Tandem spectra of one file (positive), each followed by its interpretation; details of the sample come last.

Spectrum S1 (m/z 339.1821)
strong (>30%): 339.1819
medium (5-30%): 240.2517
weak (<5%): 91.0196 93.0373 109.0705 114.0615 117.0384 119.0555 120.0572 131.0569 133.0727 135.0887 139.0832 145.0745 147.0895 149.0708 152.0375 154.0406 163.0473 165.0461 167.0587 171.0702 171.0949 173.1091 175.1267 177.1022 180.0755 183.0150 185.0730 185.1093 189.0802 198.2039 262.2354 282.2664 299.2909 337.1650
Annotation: Tentative composition C18H27O6+. May be an in-source fragment. It comes off at 5.6 min.

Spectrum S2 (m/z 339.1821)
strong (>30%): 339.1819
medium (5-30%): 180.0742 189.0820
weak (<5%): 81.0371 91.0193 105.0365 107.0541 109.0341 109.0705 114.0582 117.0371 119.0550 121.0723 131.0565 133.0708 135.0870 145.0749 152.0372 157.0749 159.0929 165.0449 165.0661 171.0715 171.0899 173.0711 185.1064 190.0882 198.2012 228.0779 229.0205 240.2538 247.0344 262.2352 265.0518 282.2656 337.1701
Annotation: Tentative composition C18H27O6+. May be an in-source fragment. It comes off at 5.7 min.

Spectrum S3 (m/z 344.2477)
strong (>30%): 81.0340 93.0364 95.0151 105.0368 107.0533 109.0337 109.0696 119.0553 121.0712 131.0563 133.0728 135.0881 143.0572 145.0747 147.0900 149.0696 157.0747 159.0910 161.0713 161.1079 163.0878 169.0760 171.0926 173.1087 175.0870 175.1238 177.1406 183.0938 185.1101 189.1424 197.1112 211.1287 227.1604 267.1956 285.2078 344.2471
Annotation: Low-mass fragments fit 81.0340 C5H5O+. Formula: undetermined. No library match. It comes off at 5.7 min.

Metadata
Organism: Sarcophyton glaucum
MS platform: maXis
Material: soft coral crude extract
Method: C18 reverse phase, ESI positive, maXis
Extract: dichloromethane-methanol (1:1)
Strain: S. glaucum clade D
Latitude and longitude as deposited: 7.70 N, 134.56 E
Project: Sarcophyton coral samples from Palau
